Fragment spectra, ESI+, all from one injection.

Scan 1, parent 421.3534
    (129.019 9)
    (133.086 73)
    (134.083 9)
    (157.013 12)
    (177.115 23)
    (186.085 7)
    (195.121 13) C8H19O5+
    (196.126 9)
    (213.074 8)
    (221.143 10)
    (239.148 100) C10H23O6+
    (240.155 11)
    (259.154 9)
    (260.159 9)
    (287.144 7)
    (361.230 9)
    (396.185 7)
    (421.353 25) C23H49O6+ (precursor)
Best ion formula, uncertain: C23H49O6+. Elutes at 6.8 min.

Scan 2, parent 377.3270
    (107.072 10)
    (111.116 5) C8H15+
    (112.121 6)
    (133.086 35)
    (134.089 8)
    (151.066 6)
    (151.097 30) C6H15O4+
    (152.101 7)
    (177.111 23)
    (179.115 6)
    (183.209 15) C13H27+
    (191.850 6)
    (195.123 100) C8H19O5+
    (196.124 12)
    (265.134 6)
    (315.305 5)
    (357.717 6)
    (377.324 17) C21H45O5+ (precursor)
[M+H]+ of C21H44O5; a weak lead is 2-[2-[2-(2-tridecoxyethoxy)ethoxy]ethoxy]ethanol, CCCCCCCCCCCCCOCCOCCOCCOCCO or something close to it. Class: Organooxygen compounds. Elutes at 6.8 min.
Chance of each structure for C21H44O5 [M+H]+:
  2-[2-[2-(2-tridecoxyethoxy)ethoxy]ethoxy]ethanol, CCCCCCCCCCCCCOCCOCCOCCOCCO, p=53%
  other, p=47%

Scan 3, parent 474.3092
    (103.029 7)
    (117.071 11)
    (122.067 7)
    (133.085 11) C6H13O3+
    (195.120 11)
    (213.051 7)
    (232.127 7)
    (265.167 7)
    (277.143 8)
    (278.145 17)
    (285.159 8)
    (289.087 7)
    (325.040 8)
    (373.217 8)
    (377.327 100) C21H45O5+ (loss of H3NO3S)
    (378.330 23)
    (379.336 7)
    (394.354 7)
Likely formula C21H44O8S ([M+NH4]+, ion C21H48NO8S+). This scan alone may not settle the call. Elutes at 6.8 min.
Chance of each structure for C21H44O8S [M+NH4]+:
  CCCCCCCCCCCCCOCCOCCOCCOCCOS(=O)(=O)O, p=37%
  other, p=63%

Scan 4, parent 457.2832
    (124.992 9)
    (135.126 9)
    (139.149 11) C10H19+
    (141.111 14)
    (160.039 9)
    (172.003 9)
    (177.112 12) C8H17O4+
    (189.049 9)
    (195.122 19) C8H19O5+
    (196.135 10)
    (235.098 9)
    (255.143 9) C10H23O7+
    (271.261 22) C17H35O2+
    (272.271 9)
    (377.326 100) C21H45O5+ (loss of SO3)
    (378.331 39)
    (379.326 14)
    (451.162 9)
[M+H]+ of C21H44O8S; a weak lead is CCCCCCCCCCCCCOCCOCCOCCOCCOS(=O)(=O)O or something close to it. Class: Organic sulfuric acids and derivatives. This scan alone may not settle the call. Elutes at 6.8 min.
Chance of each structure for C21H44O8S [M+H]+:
  CCCCCCCCCCCCCOCCOCCOCCOCCOS(=O)(=O)O, p=51%
  other, p=49%

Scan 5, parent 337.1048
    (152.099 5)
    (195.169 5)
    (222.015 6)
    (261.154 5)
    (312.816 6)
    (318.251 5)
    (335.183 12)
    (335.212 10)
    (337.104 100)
Best ion formula, uncertain: C20H17O5+. Possibly formed in the source. Elutes at 6.8 min.

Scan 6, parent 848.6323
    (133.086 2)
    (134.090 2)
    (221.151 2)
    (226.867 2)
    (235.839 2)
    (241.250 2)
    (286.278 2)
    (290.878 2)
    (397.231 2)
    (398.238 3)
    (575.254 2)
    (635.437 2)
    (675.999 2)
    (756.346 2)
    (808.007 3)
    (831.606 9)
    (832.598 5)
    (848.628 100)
Ion formula C42H90NO15+; adduct and structure open. This scan alone may not settle the call. Elutes at 7.2 min.

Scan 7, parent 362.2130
    (105.034 26) C7H5O+
    (119.074 12)
    (151.096 20)
    (163.075 100) C10H11O2+
    (164.080 20)
    (176.061 20)
    (177.071 19) C14H9+
    (178.075 31)
    (203.074 48)
    (204.079 29) C15H10N+
    (205.086 19)
    (215.125 13)
    (221.083 15)
    (232.076 85) C16H10NO+
    (233.084 18)
    (243.112 14)
    (250.086 91) C16H12NO2+
    (251.089 27)
Likely Octocrylene, CCCCC(CC)COC(=O)C(C#N)=C(c1ccccc1)c1ccccc1 or a close isomer (C24H27NO2, [M+H]+). This scan alone may not settle the call. Elutes at 7.3 min.
Chance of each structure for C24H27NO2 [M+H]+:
  Octocrylene, CCCCC(CC)COC(=O)C(C#N)=C(c1ccccc1)c1ccccc1, p=42%
  other, p=58%

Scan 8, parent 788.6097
    (115.077 5)
    (117.088 5)
    (165.091 5) C10H13O2+
    (173.154 8) C10H21O2+
    (174.153 11)
    (175.130 5) C9H19O3+
    (231.199 15)
    (289.239 7)
    (291.217 5)
    (347.279 5) C19H39O5+
    (436.706 7)
    (441.300 5) C21H45O9+
    (771.581 11) C40H83O13+ (loss of NH3)
    (772.572 11) C39H82NO13+ (loss of CH4)
    (784.656 5)
    (785.570 5)
    (786.489 7)
    (788.609 100) C40H86NO13+ (precursor)
Best ion formula, uncertain: C40H86NO13+. Elutes at 7.3 min.
Chance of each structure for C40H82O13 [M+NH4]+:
  CCCCOCC(C)OCC(C)OCC(C)OCC(C)OCC(C)OCC(C)OCC(C)OCC(C)OCC(C)OCC(C)OCC(C)OCC(C)O, p=14%
  other, p=86%

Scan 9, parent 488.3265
    (109.025 5)
    (133.088 6)
    (135.107 5)
    (189.090 5) C12H13O2+
    (195.121 10)
    (197.224 6) C14H29+
    (211.071 5)
    (231.167 6)
    (257.080 7)
    (285.203 5)
    (391.342 100) C22H47O5+ (loss of H3NO3S)
    (392.345 39)
    (393.346 13)
    (403.077 5)
    (408.370 8)
    (410.186 6)
    (447.247 5)
    (457.229 5)
[M+NH4]+ of C22H46O8S; a weak lead is CCCCCCCCCCCCCCOCCOCCOCCOCCOS(=O)(=O)O or something close to it. Class: Organic sulfuric acids and derivatives. Elutes at 7.4 min.
Chance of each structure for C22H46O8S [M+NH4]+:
  CCCCCCCCCCCCCCOCCOCCOCCOCCOS(=O)(=O)O, p=60%
  other, p=40%

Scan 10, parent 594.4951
    (145.123 100) C8H17O2+
    (146.126 15)
    (159.115 6) C12H15+
    (164.145 6)
    (217.180 19) C12H25O3+
    (235.885 7)
    (289.236 30) C16H33O4+
    (290.245 6) C19H32NO+
    (291.248 6) C16H35O4+
    (326.278 6)
    (362.292 12) C19H40NO5+
    (397.215 6)
    (427.276 6)
    (430.125 7)
    (433.357 11)
    (513.932 6)
    (592.418 6)
    (594.491 11) C32H68NO8+ (precursor)
Likely formula C32H64O8 ([M+NH4]+, ion C32H68NO8+). Class: Organooxygen compounds. Elutes at 7.4 min.
Chance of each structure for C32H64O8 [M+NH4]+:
  1,6,11,16,21,26,31,36-octaoxacyclotetracontane, C1CCOCCCCOCCCCOCCCCOCCCCOCCCCOCCCCOCCCCOC1, p=38%
  other, p=62%

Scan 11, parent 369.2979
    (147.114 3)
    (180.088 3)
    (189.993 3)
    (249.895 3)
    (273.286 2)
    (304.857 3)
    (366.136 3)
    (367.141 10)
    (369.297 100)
Best ion formula, uncertain: C22H41O4+. This scan alone may not settle the call. Elutes at 7.4 min.

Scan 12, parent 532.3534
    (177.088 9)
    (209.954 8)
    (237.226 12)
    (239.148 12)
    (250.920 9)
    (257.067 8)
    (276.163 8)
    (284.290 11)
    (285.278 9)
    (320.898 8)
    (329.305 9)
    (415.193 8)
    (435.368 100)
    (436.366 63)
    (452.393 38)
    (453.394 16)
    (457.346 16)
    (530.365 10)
Best ion formula, uncertain: C24H54NO9S+. This scan alone may not settle the call. Elutes at 7.4 min.

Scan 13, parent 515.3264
    (105.028 8)
    (111.119 8)
    (125.992 8)
    (127.147 16) C9H19+
    (135.098 8)
    (147.080 9) C10H11O+
    (239.149 21) C10H23O6+
    (285.277 21) C18H37O2+
    (322.150 8)
    (347.310 8) C20H43O4+
    (379.200 8)
    (435.368 100) C24H51O6+ (loss of SO3)
    (436.368 25)
    (437.372 14)
    (438.376 14)
    (459.306 8)
    (488.175 8)
    (513.348 14)
[M+H]+ of C24H50O9S; a weak lead is CCCCCCCCCCCCCCOCCOCCOCCOCCOCCOS(=O)(=O)O or something close to it. This scan alone may not settle the call. Elutes at 7.4 min.
Chance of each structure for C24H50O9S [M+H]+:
  CCCCCCCCCCCCCCOCCOCCOCCOCCOCCOS(=O)(=O)O, p=55%
  other, p=45%

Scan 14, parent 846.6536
    (91.929 4)
    (115.111 8) C7H15O+
    (159.138 2) C9H19O2+
    (173.153 13) C10H21O2+
    (200.094 3)
    (231.195 11) C13H27O3+
    (289.239 5)
    (320.920 3)
    (347.274 8)
    (369.224 3) C20H33O6+
    (423.291 2)
    (705.362 2)
    (721.497 4)
    (765.531 5)
    (779.416 4)
    (829.618 7) C43H89O14+ (loss of NH3)
    (831.608 3)
    (846.651 100) C43H92NO14+ (precursor)
Best ion formula, uncertain: C43H92NO14+. This scan alone may not settle the call. Elutes at 7.6 min.

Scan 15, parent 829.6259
    (115.111 32) C7H15O+
    (116.116 17)
    (117.091 15) C6H13O2+
    (173.153 100) C10H21O2+
    (174.157 9)
    (175.130 17) C9H19O3+
    (217.175 9)
    (231.193 77) C13H27O3+
    (232.199 13)
    (233.172 17) C12H25O4+
    (233.200 11)
    (289.237 27) C16H33O4+
    (290.239 18)
    (291.216 12) C15H31O5+
    (309.280 12) C20H37O2+
    (347.288 9)
    (812.568 10)
    (829.624 33) C43H89O14+ (precursor)
Likely formula C43H88O14 ([M+H]+, ion C43H89O14+). Class: Organooxygen compounds. Elutes at 7.6 min.
Chance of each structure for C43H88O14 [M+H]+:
  CCCCOC(C)COC(C)COC(C)COC(C)COC(C)COC(C)COC(C)COC(C)COC(C)COC(C)COC(C)COC(C)COC(C)CO, p=18%
  CCCCOCC(C)OCC(C)OCC(C)OCC(C)OCC(C)OCC(C)OCC(C)OCC(C)OCC(C)OCC(C)OCC(C)OCC(C)OCC(C)O (in silico), p=8%
  CCCCOCCCOCCCOCCCOCCCOCCCOCCCOCCCOCCCOCCCOCCCOCCCOCCCOCCCO, p=5%
  other, p=69%

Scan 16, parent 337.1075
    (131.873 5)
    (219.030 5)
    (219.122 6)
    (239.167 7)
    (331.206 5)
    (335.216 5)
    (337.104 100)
Best ion formula, uncertain: C18H18NaO5+. Another ion of the same compound would help confirm this. Elutes at 7.7 min.

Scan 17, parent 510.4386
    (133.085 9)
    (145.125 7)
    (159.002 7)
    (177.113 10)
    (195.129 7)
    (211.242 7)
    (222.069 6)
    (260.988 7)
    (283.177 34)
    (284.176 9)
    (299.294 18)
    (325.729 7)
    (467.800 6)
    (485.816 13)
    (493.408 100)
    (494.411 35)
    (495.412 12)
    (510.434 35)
Ion formula C27H60NO7+; adduct and structure open. This scan alone may not settle the call. Elutes at 7.7 min.

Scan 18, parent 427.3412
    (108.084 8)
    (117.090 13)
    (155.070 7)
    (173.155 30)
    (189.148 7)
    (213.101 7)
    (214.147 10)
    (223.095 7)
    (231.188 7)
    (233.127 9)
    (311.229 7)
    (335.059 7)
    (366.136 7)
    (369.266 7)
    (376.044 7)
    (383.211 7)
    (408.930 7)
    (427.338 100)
Best ion formula, uncertain: C23H48NaO5+. Another ion of the same compound would help confirm this. Elutes at 7.7 min.

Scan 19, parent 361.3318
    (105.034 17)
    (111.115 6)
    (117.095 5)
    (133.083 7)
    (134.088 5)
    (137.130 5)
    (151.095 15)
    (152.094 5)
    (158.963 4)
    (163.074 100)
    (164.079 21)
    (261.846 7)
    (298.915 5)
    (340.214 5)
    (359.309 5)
Ion formula C21H45O4+; adduct and structure open. Another ion of the same compound would help confirm this. Elutes at 7.7 min.

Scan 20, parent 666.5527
    (143.998 7)
    (145.122 100) C8H17O2+
    (146.126 23)
    (147.124 10)
    (217.179 24) C12H25O3+
    (218.190 6) C15H24N+
    (282.844 6)
    (283.292 7)
    (289.235 30) C16H33O4+
    (290.240 8)
    (325.205 7)
    (348.125 7)
    (362.299 13)
    (433.356 15)
    (505.412 8) C28H57O7+
    (649.520 23) C36H73O9+ (loss of NH3)
    (650.519 9) C35H72NO9+ (loss of CH4)
    (666.555 7) C36H76NO9+ (precursor)
Likely formula C36H72O9 ([M+NH4]+, ion C36H76NO9+). Elutes at 7.9 min.
Chance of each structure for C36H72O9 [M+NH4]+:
  1,6,11,16,21,26,31,36,41-nonaoxacyclopentatetracontane, C1CCOCCCCOCCCCOCCCCOCCCCOCCCCOCCCCOCCCCOCCCCOC1, p=47%
  CCC1COC(CC)COC(CC)COC(CC)COC(CC)COC(CC)COC(CC)COC(CC)COC(CC)CO1 (in silico), p=3%
  other, p=50%

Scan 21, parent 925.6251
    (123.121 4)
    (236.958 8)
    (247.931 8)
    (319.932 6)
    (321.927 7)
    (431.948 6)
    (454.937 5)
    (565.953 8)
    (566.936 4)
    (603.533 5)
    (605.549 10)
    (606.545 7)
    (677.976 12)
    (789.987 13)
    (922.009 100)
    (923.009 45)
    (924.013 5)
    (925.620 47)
Best ion formula, uncertain: C46H94KO15+. Another ion of the same compound would help confirm this. Some main peaks are unassigned, so the spectrum may be mixed. Elutes at 7.9 min.

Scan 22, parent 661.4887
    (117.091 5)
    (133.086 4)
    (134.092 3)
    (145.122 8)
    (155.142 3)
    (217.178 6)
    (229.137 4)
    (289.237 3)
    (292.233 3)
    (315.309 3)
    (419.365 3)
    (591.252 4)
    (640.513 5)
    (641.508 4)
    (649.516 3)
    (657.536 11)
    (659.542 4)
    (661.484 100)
Best ion formula, uncertain: C34H70NaO10+. Another ion of the same compound would help confirm this. Elutes at 7.9 min.

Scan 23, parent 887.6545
    (115.112 39) C7H15O+
    (116.112 6)
    (117.091 8) C6H13O2+
    (159.138 5) C9H19O2+
    (173.153 100) C10H21O2+
    (174.157 15)
    (175.134 10)
    (177.154 6)
    (231.196 57) C13H27O3+
    (233.171 13) C12H25O4+
    (234.180 5)
    (251.185 6) C12H27O5+
    (289.238 32) C16H33O4+
    (290.243 8)
    (347.276 10) C19H39O5+
    (349.253 12)
    (405.323 7) C22H45O6+
    (887.656 9) C46H95O15+ (precursor)
Best ion formula, uncertain: C46H95O15+. Class: Organooxygen compounds. Elutes at 7.9 min.
Chance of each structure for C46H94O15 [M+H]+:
  CCCCOCC(C)OCC(C)OCC(C)OCC(C)OCC(C)OCC(C)OCC(C)OCC(C)OCC(C)OCC(C)OCC(C)OCC(C)OCC(C)OCC(C)O, p=37%
  CCCCOC(C)COC(C)COC(C)COC(C)COC(C)COC(C)COC(C)COC(C)COC(C)COC(C)COC(C)COC(C)COC(C)COC(C)CO, p=14%
  other, p=49%

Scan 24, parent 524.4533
    (117.091 12) C6H13O2+
    (125.136 6)
    (133.086 12)
    (177.112 5)
    (233.172 5) C12H25O4+
    (234.184 5) C15H24NO+
    (269.283 5) C18H37O+
    (283.176 7)
    (284.181 8)
    (285.217 5) C20H29O+
    (313.312 12)
    (357.335 9)
    (443.314 10)
    (444.314 9)
    (507.425 100) C28H59O7+ (loss of NH3)
    (508.426 31)
    (510.427 5)
    (524.450 34) C28H62NO7+ (precursor)
Likely formula C28H58O7 ([M+NH4]+, ion C28H62NO7+). Class: Organooxygen compounds. This scan alone may not settle the call. Elutes at 8.0 min.
Chance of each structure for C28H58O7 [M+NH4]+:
  CCCCCCCCCCCCCCCCOCCOCCOCCOCCOCCOCCO, p=42%
  other, p=58%

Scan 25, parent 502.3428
    (133.087 4) C6H13O3+
    (141.109 4)
    (195.124 16)
    (221.145 5)
    (225.107 4)
    (231.154 4)
    (299.294 4) C19H39O2+
    (317.315 5)
    (335.219 4)
    (404.876 4)
    (405.358 100) C23H49O5+ (loss of H3NO3S)
    (406.362 29)
    (407.366 8)
    (422.387 6)
    (427.338 5)
    (453.348 4)
    (482.391 7)
    (500.384 7)
[M+NH4]+ of C23H48O8S; a weak lead is CCCCCCCCCCCCCCCOCCOCCOCCOCCOS(=O)(=O)O or something close to it. Elutes at 8.0 min.
Chance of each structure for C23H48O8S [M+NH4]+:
  CCCCCCCCCCCCCCCOCCOCCOCCOCCOS(=O)(=O)O, p=52%
  other, p=48%

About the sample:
Organism: Homo sapiens
Mass spectrometer: maXis
Sample: material: skin swab
Study: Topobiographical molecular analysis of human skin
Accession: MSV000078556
